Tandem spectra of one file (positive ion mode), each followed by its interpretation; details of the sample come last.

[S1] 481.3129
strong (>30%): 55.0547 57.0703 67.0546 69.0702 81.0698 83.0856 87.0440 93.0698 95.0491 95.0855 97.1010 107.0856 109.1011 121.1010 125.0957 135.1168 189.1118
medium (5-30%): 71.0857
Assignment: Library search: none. Ranked ion formulas (unconfirmed): C25H46NaO7+ (score 0.19, explains 95%). Fragments with one fitting formula: 135.1168 C10H15+, 125.0957 C8H13O+, 121.1010 C9H13+, 109.1011 C8H13+, 107.0856 C8H11+, 97.1010 C7H13+, 95.0855 C7H11+, 95.0491 C6H7O+, 93.0698 C7H9+, 87.0440 C4H7O2+, 83.0856 C6H11+, 81.0698 C6H9+, 71.0857 C5H11+, 69.0702 C5H9+, 67.0546 C5H7+, 57.0703 C4H9+. Elutes at 8.0 min.

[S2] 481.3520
strong (>30%): 55.0547 [C4H7+] 57.0703 [C4H9+] 67.0546 [C5H7+] 69.0702 [C5H9+] 81.0698 [C6H9+] 83.0856 [C6H11+] 87.0441 [C4H7O2+] 95.0855 [C7H11+] 97.1012 [C7H13+] 121.1014 [C9H13+] 125.0960 [C8H13O+] 189.1114 [C9H17O4+] 227.1273 [C12H19O4+]
medium (5-30%): 71.0859 [C5H11+] 93.0698 [C7H9+] 107.0855 [C8H11+] 109.1011 [C8H13+] 153.0909 [C9H13O2+]
Assignment: Tentative composition C28H49O6+. Elutes at 8.0 min.

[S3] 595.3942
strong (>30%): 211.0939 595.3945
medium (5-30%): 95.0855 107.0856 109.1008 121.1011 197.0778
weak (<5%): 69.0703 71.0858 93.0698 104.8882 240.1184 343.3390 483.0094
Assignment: Tentative composition C32H55N2O8+. Another ion of the same compound would help confirm this. Elutes at 8.1 min.

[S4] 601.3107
strong (>30%): 179.0678 [C8H12NaO3+] 259.0341 [C8H13NaO6P+] 315.0967 [C12H21NaO6P+] 601.3102 [precursor]
medium (5-30%): 177.0289 [C4H11NaO4P+] 213.0278 [C7H11NaO4P+] 287.1026 369.1059 [C15H23NaO7P+] 399.1937 [C20H32O6P+] 443.1805 [C19H33NaO8P+ (loss of C9H18O2)] 471.1772 499.2413 [C23H41NaO8P+ (loss of C5H10O2)] 527.2387 [C24H41NaO9P+ (loss of C4H10O)] 545.2468 [C24H43NaO10P+ (loss of C4H8)]
weak (<5%): 233.0904 [C8H19NaO4P+] 295.8278 425.1684 [C19H31NaO7P+ (loss of C9H20O3)] 566.8458
Assignment: Likely formula C28H51O10P ([M+Na]+, ion C28H51NaO10P+). A better scan would help confirm this. Elutes at 8.1 min.

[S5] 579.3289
strong (>30%): 180.9894 [C4H6O6P+] 235.0000 [C7H8O7P+] 262.9949 [C8H8O8P+]
medium (5-30%): 55.0182 [C3H3O+] 57.0702 [C4H9+] 145.0048 [C5H6O3P+] 152.9946 [C3H6O5P+] 162.9789 [C4H4O5P+] 191.0103 [C6H8O5P+] 207.0051 [C6H8O6P+] 216.9896 [C7H6O6P+] 219.0055 [C7H8O6P+] 237.0514 [C8H14O6P+] 244.9843 [C8H6O7P+] 293.1151 [C12H22O6P+] 319.0573 375.1208 449.1917 [C20H34O9P+ (loss of C8H18O)]
Assignment: Tentative composition C28H52O10P+. Elutes at 8.1 min.

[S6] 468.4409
strong (>30%): 311.2940 [C20H39O2+ (loss of C9H19NO)] 368.3519 [C23H46NO2+ (loss of C6H12O)] 468.4402 [precursor]
medium (5-30%): 55.0546 [C4H7+] 57.0703 [C4H9+] 62.0604 [C2H8NO+] 69.0700 [C5H9+] 71.0856 [C5H11+] 81.0699 [C6H9+] 83.0855 [C6H11+] 84.0807 [C5H10N+] 85.0647 [C5H9O+] 95.0853 [C7H11+] 102.0912 [C5H12NO+] 109.1009 [C8H13+] 123.1161 [C9H15+] 125.0593 [C7H9O2+] 328.3212 [C20H42NO2+ (loss of C9H16O)]
Assignment: [M+H]+ of C29H57NO3; probably CCCCCCCCCCCCCCCCCC(=O)OCCN1C(C)(C)CC(O)CC1(C)C or a near isomer. Class: Fatty Acyls. Elutes at 8.1 min.
Structure candidates for C29H57NO3 [M+H]+, most likely first: CCCCCCCCCCCCCCCCCC(=O)OCCN1C(C)(C)CC(O)CC1(C)C: 0.71; not listed: 0.29

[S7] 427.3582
strong (>30%): 81.0700 [C6H9+] 427.3572 [precursor]
medium (5-30%): 57.0703 [C4H9+] 69.0701 [C5H9+] 71.0858 [C5H11+] 83.0856 [C6H11+] 95.0855 [C7H11+] 97.1011 [C7H13+] 107.0853 [C8H11+] 109.1011 [C8H13+] 121.1013 [C9H13+] 123.1169 [C9H15+] 145.1014 [C11H13+] 157.1013 [C12H13+] 165.0910 [C10H13O2+] 173.0960 [C12H13O+] 269.1895 [C19H25O+ (loss of C10H22O)] 409.3450 [C29H45O+ (loss of H2O)]
Assignment: Composition C29H47O2+; not identified further. A better scan would help confirm this. Elutes at 8.1 min.

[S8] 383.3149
strong (>30%): 57.0703 [C4H9+] 71.0858 [C5H11+] 81.0700 [C6H9+] 95.0854 [C7H11+] 109.0647 [C7H9O+] 127.0753 [C7H11O2+]
medium (5-30%): 67.0545 [C5H7+] 69.0703 [C5H9+] 79.0543 [C6H7+] 83.0492 [C5H7O+] 83.0855 [C6H11+] 85.1012 [C6H13+] 97.0646 [C6H9O+] 97.1012 [C7H13+] 109.1012 [C8H13+] 123.1166 [C9H15+] 135.1169 [C10H15+] 239.2370 [C16H31O+ (loss of C7H12O3)]
Assignment: Tentative composition C23H43O4+. Elutes at 8.1 min.

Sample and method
Source given for the study: environmental samples
Acquired on: Q Exactive
Preparation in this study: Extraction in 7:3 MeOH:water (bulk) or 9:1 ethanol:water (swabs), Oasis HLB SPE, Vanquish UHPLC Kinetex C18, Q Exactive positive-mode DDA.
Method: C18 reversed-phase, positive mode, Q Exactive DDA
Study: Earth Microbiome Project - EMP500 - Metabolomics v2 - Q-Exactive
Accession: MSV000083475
